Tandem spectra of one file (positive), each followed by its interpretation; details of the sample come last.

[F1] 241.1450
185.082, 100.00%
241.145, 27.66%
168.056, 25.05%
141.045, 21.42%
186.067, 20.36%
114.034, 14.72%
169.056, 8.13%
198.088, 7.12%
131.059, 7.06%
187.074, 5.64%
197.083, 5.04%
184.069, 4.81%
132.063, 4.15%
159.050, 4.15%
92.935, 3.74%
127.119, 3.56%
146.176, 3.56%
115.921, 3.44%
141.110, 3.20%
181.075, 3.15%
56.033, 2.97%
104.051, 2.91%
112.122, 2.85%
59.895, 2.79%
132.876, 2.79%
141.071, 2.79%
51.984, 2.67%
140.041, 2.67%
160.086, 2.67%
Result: Precursor loses C4H8 to 185.082. Tentatively Imiquimod, CC(C)Cn1cnc2c(N)nc3ccccc3c21 or a related isomer (C14H16N4, [M+H]+). Estimated probability 0.57. Eluted at 3.4 min.

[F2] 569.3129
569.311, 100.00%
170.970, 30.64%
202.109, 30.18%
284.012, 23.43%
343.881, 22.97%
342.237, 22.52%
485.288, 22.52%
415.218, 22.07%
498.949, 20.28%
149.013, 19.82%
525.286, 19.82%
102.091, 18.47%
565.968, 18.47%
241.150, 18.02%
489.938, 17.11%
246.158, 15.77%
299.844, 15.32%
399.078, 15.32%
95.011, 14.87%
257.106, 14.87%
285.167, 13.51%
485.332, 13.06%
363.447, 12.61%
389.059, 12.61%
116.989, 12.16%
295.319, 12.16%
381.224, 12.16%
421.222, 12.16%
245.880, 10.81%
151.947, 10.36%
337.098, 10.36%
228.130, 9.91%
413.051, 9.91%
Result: Ion formula probably C34H41N4O4+. Another ion of the same compound would help confirm this. Eluted at 3.3 min.

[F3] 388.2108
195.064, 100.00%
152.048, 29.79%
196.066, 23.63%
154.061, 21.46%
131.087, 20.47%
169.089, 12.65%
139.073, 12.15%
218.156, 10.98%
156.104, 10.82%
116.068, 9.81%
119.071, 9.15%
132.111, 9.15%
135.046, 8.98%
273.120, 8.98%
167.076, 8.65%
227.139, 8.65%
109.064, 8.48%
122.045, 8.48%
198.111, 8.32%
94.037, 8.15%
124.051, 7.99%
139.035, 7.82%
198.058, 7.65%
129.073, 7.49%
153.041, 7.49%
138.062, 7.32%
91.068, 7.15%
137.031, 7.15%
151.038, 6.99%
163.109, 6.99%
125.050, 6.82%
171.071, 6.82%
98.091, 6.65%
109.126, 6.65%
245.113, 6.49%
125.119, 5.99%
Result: Fragment formulas: 195.064 C10H11O4+, 152.048 C11H6N+. Tentatively Trimebutine, CCC(COC(=O)c1cc(OC)c(OC)c(OC)c1)(c1ccccc1)N(C)C (C22H29NO5, [M+H]+). Likely class: Benzene and substituted derivatives. Estimated probability 0.58. Eluted at 4.0 min.
Chance of each structure for C22H29NO5 [M+H]+: Trimebutine, CCC(COC(=O)c1cc(OC)c(OC)c(OC)c1)(c1ccccc1)N(C)C (0.58); N-(4-hexoxyphenyl)-3,4,5-trimethoxybenzamide, CCCCCCOc1ccc(NC(=O)c2cc(OC)c(OC)c(OC)c2)cc1 (0.11); N-(3-hexoxyphenyl)-3,4,5-trimethoxybenzamide, CCCCCCOc1cccc(NC(=O)c2cc(OC)c(OC)c(OC)c2)c1 (0.05); none of these (0.26)

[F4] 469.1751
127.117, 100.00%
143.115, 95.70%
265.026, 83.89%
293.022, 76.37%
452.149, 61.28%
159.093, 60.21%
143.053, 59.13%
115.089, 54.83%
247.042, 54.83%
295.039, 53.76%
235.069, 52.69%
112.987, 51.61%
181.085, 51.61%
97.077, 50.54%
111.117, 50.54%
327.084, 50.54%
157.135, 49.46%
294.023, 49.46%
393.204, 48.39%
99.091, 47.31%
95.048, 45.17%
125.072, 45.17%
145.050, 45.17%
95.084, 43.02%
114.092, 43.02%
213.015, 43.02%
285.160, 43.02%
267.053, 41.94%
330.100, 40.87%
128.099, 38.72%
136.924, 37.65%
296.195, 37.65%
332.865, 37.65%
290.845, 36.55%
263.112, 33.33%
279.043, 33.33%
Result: Precursor loses NH3 to 452.149. Ion formula probably C22H30N4NaO2S2+. Another ion of the same compound would help confirm this. Estimated probability 0.69. Eluted at 3.7 min.

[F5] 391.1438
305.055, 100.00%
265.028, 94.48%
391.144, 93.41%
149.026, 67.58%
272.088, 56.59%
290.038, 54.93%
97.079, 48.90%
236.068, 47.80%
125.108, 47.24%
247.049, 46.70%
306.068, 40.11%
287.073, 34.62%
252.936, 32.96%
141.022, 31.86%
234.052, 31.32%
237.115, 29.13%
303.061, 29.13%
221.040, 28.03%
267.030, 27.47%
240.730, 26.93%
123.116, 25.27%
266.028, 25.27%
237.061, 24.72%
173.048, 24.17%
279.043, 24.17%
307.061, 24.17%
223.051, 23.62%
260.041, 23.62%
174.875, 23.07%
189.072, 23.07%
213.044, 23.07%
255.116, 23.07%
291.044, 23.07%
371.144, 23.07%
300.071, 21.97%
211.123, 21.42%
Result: Main product ions: 272.088 C16H15FNS+, 265.028 C14H8F3S+, 234.052 C13H7F3N+, 221.040 C15H9S+, 125.108 C7H13N2+, 123.116 C9H15+. C21H22F3N2S+; most likely C21H21F3N2S as [M+H]+. No structure assigned. Estimated probability 0.75. Eluted at 4.3 min.
Chance of each structure for C21H21F3N2S [M+H]+: FC(F)(F)c1ccc2c(c1)C(=CCCN1CCNCC1)c1ccccc1S2 (0.38); none of these (0.62)

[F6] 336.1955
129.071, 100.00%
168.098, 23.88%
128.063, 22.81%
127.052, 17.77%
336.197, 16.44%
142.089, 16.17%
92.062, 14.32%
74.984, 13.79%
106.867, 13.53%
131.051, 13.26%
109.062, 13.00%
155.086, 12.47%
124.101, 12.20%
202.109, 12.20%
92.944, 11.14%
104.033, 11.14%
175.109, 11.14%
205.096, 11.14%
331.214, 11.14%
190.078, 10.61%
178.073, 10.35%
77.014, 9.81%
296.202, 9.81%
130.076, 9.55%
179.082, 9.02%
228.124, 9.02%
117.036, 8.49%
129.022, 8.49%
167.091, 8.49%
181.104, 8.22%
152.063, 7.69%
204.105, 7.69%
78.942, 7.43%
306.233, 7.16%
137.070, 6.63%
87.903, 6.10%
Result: Fragment formulas: 155.086 C12H11+, 129.071 C10H9+. Ion formula probably C22H26NO2+. Some main peaks are unassigned, so the spectrum may be mixed. Eluted at 4.2 min.

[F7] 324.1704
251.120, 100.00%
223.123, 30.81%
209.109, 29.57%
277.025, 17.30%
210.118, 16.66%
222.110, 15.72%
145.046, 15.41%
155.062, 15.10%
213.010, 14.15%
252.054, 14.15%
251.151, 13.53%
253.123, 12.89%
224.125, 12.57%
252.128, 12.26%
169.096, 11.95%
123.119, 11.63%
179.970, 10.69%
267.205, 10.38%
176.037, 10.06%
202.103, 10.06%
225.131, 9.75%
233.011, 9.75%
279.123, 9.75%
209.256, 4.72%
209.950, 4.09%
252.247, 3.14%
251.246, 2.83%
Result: Fragment formulas: 223.123 C15H15N2+, 209.109 C14H13N2+. Ion formula probably C19H22N3O2+. Eluted at 3.3 min.

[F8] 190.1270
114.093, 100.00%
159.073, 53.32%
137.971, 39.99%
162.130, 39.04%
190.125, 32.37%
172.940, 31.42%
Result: Fragments: 162.130 C8H20NS+, 114.093 C6H12NO+. Ion formula probably C9H20NOS+. Estimated probability 0.54. Eluted at 0.8 min.
Chance of each structure for C9H19NOS [M+H]+: EPTC, CCCN(CCC)C(=O)SCC (0.20); none of these (0.80)

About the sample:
Acquired on: maXis
Preparation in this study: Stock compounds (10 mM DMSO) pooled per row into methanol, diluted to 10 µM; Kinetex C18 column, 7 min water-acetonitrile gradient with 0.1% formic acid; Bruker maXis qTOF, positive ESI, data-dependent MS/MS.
Dose: 10 µM
Extract: methanol
Run type: standard
Data set: NIH Pharmacologically Active Library
Repository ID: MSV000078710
